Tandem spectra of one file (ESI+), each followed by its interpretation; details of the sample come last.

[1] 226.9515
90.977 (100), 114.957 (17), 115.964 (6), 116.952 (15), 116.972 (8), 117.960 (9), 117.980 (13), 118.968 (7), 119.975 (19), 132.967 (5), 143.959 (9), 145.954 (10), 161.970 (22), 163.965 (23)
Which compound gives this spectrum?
Likely inorganic or metal-containing ion. Retention time: 438 s.

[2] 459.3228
61.083 (6), 79.897 (6), 91.886 (13), 91.889 (13), 119.086 (100, C9H11+), 135.081 (29, C9H11O+), 173.795 (7), 348.265 (9), 368.327 (9), 391.210 (8), 459.323 (36, C30H44NaO2+ (precursor))
Annotation?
Ion formula probably C30H44NaO2+. Another ion of the same compound would help confirm this. Retention time: 439 s.

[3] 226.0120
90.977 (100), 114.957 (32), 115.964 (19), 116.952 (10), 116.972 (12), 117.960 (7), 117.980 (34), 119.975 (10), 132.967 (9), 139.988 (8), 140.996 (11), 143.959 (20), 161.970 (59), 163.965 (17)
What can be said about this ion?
Likely inorganic or metal-containing ion. Retention time: 440 s.

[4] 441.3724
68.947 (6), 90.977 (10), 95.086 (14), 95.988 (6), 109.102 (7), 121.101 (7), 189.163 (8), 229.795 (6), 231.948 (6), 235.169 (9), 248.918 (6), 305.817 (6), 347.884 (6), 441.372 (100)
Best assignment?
C30H49O2+; most likely C30H48O2 as [M+H]+. No structure assigned. Retention time: 442 s.

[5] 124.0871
54.035 (1, C3H4N+), 81.045 (4, C4H5N2+), 82.053 (3), 83.061 (8, C4H7N2+), 84.045 (15), 107.061 (3, C6H7N2+), 124.087 (100, C6H10N3+ (precursor))
Annotation?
The ion is C6H10N3+. Retention time: 444 s.

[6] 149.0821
66.035 (11, C4H4N+), 67.030 (100, C3H3N2+), 68.033 (5), 68.050 (5, C4H6N+), 107.061 (18, C6H7N2+), 108.056 (5, C5H6N3+), 108.069 (17, C6H8N2+•), 108.905 (7), 109.076 (11, C6H9N2+), 110.084 (4), 111.079 (7), 122.072 (5, C6H8N3+), 123.092 (4), 149.082 (19, C7H9N4+ (precursor))
Best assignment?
C7H9N4+; most likely C7H8N4 as [M+H]+. No structure assigned. Retention time: 444 s.
Structure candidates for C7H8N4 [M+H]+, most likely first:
- (2,6-dimethylpyrimidin-4-yl)cyanamide, Cc1cc(NC#N)nc(C)n1 (0.40)
- (4,6-Dimethylpyrimidin-2-yl)cyanamide, Cc1cc(C)nc(NC#N)n1 (0.14)
- 5,7-dimethyl-[1,2,4]triazolo[1,5-a]pyrimidine, Cc1cc(C)n2ncnc2n1 (0.10)
- none of these (0.36)

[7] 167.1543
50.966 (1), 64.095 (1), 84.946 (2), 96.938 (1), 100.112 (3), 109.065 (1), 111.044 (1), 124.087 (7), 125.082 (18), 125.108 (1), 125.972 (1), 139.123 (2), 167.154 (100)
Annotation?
Ion formula probably C10H19N2+. This scan alone may not settle the call. Retention time: 446 s.

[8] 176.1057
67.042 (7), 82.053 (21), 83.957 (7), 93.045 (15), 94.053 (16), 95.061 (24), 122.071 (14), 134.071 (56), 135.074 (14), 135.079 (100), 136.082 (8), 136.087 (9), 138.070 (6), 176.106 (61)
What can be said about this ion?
Fragments with one fitting formula: 136.087 C7H10N3+, 134.071 C7H8N3+, 122.071 C6H8N3+. Retention time: 448 s.

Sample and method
Organism or sample type: Homo sapiens
MS platform: Q Exactive
Study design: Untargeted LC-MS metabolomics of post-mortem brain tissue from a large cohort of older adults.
Sample metadata: material: brain tissue
Data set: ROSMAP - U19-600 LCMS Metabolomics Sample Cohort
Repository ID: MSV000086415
